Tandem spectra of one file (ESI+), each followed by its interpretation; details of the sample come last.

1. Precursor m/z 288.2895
- abundant [above 30% of base peak]: 288.2895 [precursor], 106.0862 [C4H12NO2+]
- less abundant [5-30%]: 88.0757 [C4H10NO+], 152.0567
The ion is C17H38NO2+. (p = 1.00). Retention 3.1 min.
Chance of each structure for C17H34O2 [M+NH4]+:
Methyl hexadecanoate, CCCCCCCCCCCCCCCC(=O)OC (30%)
FA 17:0, CCCCCCCCCCCCCCCCC(=O)O (14%)
none of these (56%)

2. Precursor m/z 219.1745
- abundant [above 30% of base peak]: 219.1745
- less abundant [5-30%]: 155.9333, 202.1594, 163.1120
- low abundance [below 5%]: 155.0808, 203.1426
Ion C15H23O+, likely [M+H]+ of C15H22O; structure open. Retention 3.2 min.

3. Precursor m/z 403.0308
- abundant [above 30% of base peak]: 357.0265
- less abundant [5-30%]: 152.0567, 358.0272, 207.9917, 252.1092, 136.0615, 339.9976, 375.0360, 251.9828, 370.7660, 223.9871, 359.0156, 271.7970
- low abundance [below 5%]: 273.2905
Neutral losses: CH2O2 to 357.0265. By mass alone: 136.0615 C5H6N5+. Retention 3.0 min.

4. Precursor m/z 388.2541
- abundant [above 30% of base peak]: 89.0597 [C4H9O2+ (piece *CCOCCO)], 133.0859 [C6H13O3+ (piece *CCOCCOCCO)]
- less abundant [5-30%]: 371.2278 [C16H35O9+], 177.1121 [C8H17O4+ (piece *CCOCCOCCOCCO)], 372.2317
- low abundance [below 5%]: 134.0891, 90.0630, 87.0442
Likely Octaethylene glycol, OCCOCCOCCOCCOCCOCCOCCOCCO (C16H34O9, [M+NH4]+). (p = 0.70). Retention 2.9 min.
Chance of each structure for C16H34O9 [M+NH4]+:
Octaethylene glycol, OCCOCCOCCOCCOCCOCCOCCOCCO (70%)
none of these (30%)

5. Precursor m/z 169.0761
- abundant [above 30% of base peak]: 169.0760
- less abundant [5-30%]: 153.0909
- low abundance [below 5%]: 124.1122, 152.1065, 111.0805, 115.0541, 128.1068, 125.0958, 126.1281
By mass alone: 115.0541 C9H7+. Retention 2.9 min.

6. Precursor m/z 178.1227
- abundant [above 30% of base peak]: 178.1226 [precursor], 119.0491 [C8H7O+]
- less abundant [5-30%]: 91.0544 [C7H7+], 88.0217, 137.0459
- low abundance [below 5%]: 155.9752, 155.9339, 128.9514, 161.0677
The ion is C11H16NO+. A better scan would help confirm this. (p = 0.98). Retention 3.2 min.

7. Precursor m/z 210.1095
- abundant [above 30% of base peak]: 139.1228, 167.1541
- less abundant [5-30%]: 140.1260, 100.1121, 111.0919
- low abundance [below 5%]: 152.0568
By mass alone: 100.1121 C6H14N+. Retention 3.1 min.

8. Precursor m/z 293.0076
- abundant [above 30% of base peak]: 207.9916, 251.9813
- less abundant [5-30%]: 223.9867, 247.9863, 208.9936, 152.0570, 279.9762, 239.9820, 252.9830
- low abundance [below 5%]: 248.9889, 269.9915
Neutral losses: CH3NO to 247.9863. Tentative formulas, best first: C8H9N2O8S+ (score 0.29, explains 55%). Retention 3.0 min.

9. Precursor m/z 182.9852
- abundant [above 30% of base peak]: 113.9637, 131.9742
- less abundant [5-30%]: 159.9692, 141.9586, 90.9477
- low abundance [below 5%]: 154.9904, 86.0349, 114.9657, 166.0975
Reads as inorganic or metal-containing ion. (p = 0.80). Retention 3.2 min.

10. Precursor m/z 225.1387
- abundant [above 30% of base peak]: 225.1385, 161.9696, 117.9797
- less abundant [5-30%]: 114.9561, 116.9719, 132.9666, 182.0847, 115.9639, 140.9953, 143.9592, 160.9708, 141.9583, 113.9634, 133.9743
Reads as inorganic or metal-containing ion. (p = 0.80). Retention 3.2 min.

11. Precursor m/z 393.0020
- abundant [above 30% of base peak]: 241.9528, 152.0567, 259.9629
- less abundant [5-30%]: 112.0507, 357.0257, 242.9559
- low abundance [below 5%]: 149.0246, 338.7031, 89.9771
Neutral losses: HCl to 357.0257. By mass alone: 112.0507 C4H6N3O+. Retention 2.9 min.

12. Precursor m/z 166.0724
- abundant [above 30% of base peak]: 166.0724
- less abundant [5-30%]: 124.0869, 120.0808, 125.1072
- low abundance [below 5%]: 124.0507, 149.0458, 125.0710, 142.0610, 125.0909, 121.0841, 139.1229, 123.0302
Best ion formula, uncertain: C6H8N5O+. Retention 3.1 min.

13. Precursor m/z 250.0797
- abundant [above 30% of base peak]: 136.0617
- less abundant [5-30%]: 234.0983, 99.0438 [C5H7O2+], 167.9855, 137.0658
- low abundance [below 5%]: 211.9745, 204.7847, 183.9810
[M+Na]+ of C9H13N3O4; best candidate, uncertain: Deoxycytidine, N=c1ccn(C2CC(O)C(CO)O2)c(O)n1. A better scan would help confirm this. (p = 0.57). Retention 3.3 min.
Chance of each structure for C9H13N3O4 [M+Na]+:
Deoxycytidine, N=c1ccn(C2CC(O)C(CO)O2)c(O)n1 (57%)
CC1OC(n2ccc(N)nc2=O)C(O)C1O (3%)
none of these (40%)

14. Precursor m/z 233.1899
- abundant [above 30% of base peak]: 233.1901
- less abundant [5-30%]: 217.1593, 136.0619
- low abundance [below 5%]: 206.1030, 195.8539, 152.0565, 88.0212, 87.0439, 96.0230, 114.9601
Best ion formula, uncertain: C16H25O+. Retention 3.0 min.

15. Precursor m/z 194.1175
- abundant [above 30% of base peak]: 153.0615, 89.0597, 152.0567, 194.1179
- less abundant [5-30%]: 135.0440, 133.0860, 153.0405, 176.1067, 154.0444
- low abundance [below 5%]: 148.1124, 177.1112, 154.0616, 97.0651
The ion is C11H16NO2+. Some main peaks are unassigned, so the spectrum may be mixed. Retention 2.9 min.

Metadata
Organism or sample type: Homo sapiens
MS platform: Q Exactive
Method: HILIC positive DDA Q Exactive
Clinical group: cystic fibrosis
Aspergillus reads: absent
Extract: methanol, then water/methanol 4:1
Treatment: tobramycin
Material: sputum
Data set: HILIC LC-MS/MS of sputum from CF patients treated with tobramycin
